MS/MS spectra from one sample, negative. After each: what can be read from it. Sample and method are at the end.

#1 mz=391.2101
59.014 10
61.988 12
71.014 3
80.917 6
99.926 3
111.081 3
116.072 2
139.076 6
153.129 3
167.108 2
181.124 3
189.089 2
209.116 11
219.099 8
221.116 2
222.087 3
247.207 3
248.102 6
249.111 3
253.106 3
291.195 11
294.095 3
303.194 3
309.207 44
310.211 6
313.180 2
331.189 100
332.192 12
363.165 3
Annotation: Precursor loses C2H4O2 to 331.189. By mass alone: 59.014 C2H3O2-. CE 27.5.

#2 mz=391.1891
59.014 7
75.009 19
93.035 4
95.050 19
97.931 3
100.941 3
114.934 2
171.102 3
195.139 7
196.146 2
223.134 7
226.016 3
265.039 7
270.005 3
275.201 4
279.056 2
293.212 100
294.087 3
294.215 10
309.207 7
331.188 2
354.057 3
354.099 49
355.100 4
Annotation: Precursor loses H3PO4 to 293.212. By mass alone: 95.050 C6H7O-, 75.009 C2H3O3-, 59.014 C2H3O2-. CE 27.5.

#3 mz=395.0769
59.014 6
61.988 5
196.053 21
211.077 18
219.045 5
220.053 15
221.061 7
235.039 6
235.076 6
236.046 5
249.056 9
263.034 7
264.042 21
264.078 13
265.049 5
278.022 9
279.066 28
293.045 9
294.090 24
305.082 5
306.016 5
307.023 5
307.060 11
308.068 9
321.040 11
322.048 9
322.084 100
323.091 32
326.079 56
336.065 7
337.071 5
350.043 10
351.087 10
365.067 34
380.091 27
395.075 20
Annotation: Best ion formula, uncertain: C21H15O8-. CE 27.5.
Peak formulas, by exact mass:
- 59.014 = C2H3O2-
- 196.053 = C13H8O2-•
- 211.077 = C14H11O2-
- 220.053 = C15H8O2-•
- 221.061 = C15H9O2-
- 235.076 = C16H11O2-
- 249.056 = C16H9O3-
- 279.066 = C17H11O4-
- 293.045 = C17H9O5-
- 294.090 = C18H14O4-•
- 305.082 = C19H13O4- loss of C2H2O4
- 322.084 = C19H14O5-•
- 326.079 = C18H14O6-•
- 350.043 = C19H10O7-•
- 351.087 = C20H15O6- loss of CO2
- 365.067 = C20H13O7- loss of CH2O
- 395.075 = precursor

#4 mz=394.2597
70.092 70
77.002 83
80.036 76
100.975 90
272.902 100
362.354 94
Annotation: Best ion formula, uncertain: C22H36NO5-. Much of the strong signal is not assigned to this ion. CE 27.5.

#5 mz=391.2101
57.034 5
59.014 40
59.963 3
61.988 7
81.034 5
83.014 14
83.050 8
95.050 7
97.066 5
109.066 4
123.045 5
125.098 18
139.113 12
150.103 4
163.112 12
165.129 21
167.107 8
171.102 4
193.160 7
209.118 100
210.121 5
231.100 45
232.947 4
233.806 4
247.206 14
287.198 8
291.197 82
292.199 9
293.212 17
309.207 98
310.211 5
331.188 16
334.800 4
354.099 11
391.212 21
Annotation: By mass alone: 165.129 C11H17O-, 139.113 C9H15O-, 125.098 C8H13O-, 123.045 C7H7O2-, 97.066 C6H9O-, 95.050 C6H7O-, 83.050 C5H7O-, 83.014 C4H3O2-, 59.014 C2H3O2-. CE 27.5.

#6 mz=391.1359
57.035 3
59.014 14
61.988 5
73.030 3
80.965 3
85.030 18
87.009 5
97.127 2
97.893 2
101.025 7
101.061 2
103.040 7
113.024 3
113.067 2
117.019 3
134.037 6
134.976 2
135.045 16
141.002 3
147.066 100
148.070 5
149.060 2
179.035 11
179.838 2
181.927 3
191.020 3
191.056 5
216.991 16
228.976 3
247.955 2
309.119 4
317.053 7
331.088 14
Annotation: By mass alone: 147.066 C6H11O4-, 103.040 C4H7O3-, 101.025 C4H5O3-, 85.030 C4H5O2-, 59.014 C2H3O2-. CE 27.5.

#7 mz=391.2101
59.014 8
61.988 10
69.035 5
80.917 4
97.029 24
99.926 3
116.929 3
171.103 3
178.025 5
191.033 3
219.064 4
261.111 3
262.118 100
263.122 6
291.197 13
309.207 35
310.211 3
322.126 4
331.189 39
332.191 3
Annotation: Precursor loses C2H4O2 to 331.189. By mass alone: 97.029 C5H5O2-, 69.035 C4H5O-, 59.014 C2H3O2-. CE 27.5.

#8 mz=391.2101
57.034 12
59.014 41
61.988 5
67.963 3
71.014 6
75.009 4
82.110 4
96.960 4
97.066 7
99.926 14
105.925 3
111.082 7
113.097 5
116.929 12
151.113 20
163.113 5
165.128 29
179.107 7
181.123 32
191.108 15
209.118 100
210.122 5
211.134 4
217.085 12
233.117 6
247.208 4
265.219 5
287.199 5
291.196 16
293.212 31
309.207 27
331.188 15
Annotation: By mass alone: 165.128 C11H17O-, 151.113 C10H15O-, 111.082 C7H11O-, 97.066 C6H9O-, 71.014 C3H3O2-, 59.014 C2H3O2-, 57.034 C3H5O-. CE 27.5.

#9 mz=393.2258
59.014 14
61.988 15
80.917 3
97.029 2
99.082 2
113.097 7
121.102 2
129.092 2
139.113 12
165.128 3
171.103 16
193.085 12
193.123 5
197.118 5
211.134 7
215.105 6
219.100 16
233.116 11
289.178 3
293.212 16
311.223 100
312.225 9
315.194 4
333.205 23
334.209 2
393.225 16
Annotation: Precursor loses C2H4O2 to 333.205. By mass alone: 171.103 C9H15O3-, 139.113 C9H15O-, 113.097 C7H13O-, 59.014 C2H3O2-. CE 27.5.

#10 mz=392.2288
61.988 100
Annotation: Best ion formula, uncertain: C18H34NO8-. CE 27.5.

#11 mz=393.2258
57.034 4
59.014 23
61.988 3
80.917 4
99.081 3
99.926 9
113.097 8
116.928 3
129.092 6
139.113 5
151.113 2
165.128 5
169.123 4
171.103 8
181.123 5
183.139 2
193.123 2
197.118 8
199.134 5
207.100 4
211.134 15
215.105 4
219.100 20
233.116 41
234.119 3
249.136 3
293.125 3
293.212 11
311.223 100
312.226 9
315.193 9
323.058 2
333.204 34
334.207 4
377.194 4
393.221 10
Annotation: Precursor loses C2H4O2 to 333.204. By mass alone: 171.103 C9H15O3-, 165.128 C11H17O-, 129.092 C7H13O2-, 113.097 C7H13O-, 59.014 C2H3O2-. CE 27.5.

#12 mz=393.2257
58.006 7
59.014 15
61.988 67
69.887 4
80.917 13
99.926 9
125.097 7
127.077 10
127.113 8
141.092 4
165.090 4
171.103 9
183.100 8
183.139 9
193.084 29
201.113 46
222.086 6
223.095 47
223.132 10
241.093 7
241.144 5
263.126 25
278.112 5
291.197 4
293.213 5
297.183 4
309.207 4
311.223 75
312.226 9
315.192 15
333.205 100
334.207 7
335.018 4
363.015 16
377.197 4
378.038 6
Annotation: Precursor loses C2H4O2 to 333.205. By mass alone: 171.103 C9H15O3-, 127.113 C8H15O-, 127.077 C7H11O2-, 125.097 C8H13O-, 59.014 C2H3O2-. CE 27.5.

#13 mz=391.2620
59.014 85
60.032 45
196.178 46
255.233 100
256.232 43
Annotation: Best ion formula, uncertain: C21H40ClO4-. CE 27.5.
Peak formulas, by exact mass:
- 59.014 = C2H3O2-
- 255.233 = C16H31O2-

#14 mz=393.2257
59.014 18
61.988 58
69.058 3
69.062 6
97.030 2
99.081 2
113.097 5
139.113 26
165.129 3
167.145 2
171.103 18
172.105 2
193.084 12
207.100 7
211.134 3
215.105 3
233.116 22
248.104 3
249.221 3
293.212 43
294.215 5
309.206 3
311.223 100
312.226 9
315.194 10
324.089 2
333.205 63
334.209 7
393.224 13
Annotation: Precursor loses C2H4O2 to 333.205. By mass alone: 171.103 C9H15O3-, 139.113 C9H15O-, 59.014 C2H3O2-. CE 27.5.

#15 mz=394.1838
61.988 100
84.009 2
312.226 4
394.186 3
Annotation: Candidate ion formulas, none certain: C16H32N3O4S2- (score 0.20, explains 78%). CE 27.5.

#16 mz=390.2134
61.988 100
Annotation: Best ion formula, uncertain: C18H32NO8-. CE 27.5.

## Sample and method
Source given for the study: Rostellularia procumbens
Mass spectrometer: Q Exactive
Project: Reference metabolome of Rostellularia procumbens, several tissues, redundant spectra removed
